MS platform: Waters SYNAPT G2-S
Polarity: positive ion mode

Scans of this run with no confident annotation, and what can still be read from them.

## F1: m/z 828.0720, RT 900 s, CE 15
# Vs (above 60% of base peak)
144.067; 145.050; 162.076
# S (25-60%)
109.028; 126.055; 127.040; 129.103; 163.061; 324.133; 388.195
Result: Small ions: 163.061 C6H11O5+, 144.067 C6H10NO3+, 129.103 C6H13N2O+, 127.040 C6H7O3+, 126.055 C6H8NO2+. The spectrum may be mixed.

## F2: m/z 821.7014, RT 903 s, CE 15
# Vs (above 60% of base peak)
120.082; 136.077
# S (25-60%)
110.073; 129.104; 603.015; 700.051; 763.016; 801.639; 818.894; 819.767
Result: Small ions: 136.077 C8H10NO+, 120.082 C8H10N+. The spectrum may be mixed.

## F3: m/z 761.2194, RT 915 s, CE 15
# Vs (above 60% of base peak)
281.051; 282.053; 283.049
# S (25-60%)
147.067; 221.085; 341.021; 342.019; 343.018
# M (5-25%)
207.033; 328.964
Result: No annotation. The spectrum may be mixed.

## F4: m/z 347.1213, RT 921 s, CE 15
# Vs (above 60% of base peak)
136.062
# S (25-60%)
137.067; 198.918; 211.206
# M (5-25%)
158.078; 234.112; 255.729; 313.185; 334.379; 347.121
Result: Small ions: 136.062 C5H6N5+.

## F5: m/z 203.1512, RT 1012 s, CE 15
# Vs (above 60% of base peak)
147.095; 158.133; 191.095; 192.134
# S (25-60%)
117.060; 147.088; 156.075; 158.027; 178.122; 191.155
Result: Mass differences fit C4H8 to 147.088.

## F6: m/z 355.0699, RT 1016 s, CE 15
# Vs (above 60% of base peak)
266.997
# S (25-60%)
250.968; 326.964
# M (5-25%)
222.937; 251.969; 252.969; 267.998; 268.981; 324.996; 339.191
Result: No confident match or formula.

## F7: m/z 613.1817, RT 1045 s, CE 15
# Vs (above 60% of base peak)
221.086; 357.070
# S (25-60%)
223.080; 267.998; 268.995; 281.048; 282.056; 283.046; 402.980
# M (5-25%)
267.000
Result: No confident match or formula.

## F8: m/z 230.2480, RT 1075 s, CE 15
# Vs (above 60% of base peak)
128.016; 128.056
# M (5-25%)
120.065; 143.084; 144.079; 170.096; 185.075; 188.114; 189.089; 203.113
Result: Best ion formula, uncertain: C14H32NO+. Much of the strong signal is not assigned to this ion.

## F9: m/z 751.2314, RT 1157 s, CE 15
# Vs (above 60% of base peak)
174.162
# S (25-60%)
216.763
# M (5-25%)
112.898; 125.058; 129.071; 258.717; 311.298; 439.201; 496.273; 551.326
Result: Small ions: 129.071 C10H9+.

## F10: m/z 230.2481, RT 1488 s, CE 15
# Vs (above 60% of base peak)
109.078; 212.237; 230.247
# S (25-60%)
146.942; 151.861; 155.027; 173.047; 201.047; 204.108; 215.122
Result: Best ion formula, uncertain: C14H32NO+. A better scan would help confirm this. Much of the strong signal is not assigned to this ion.
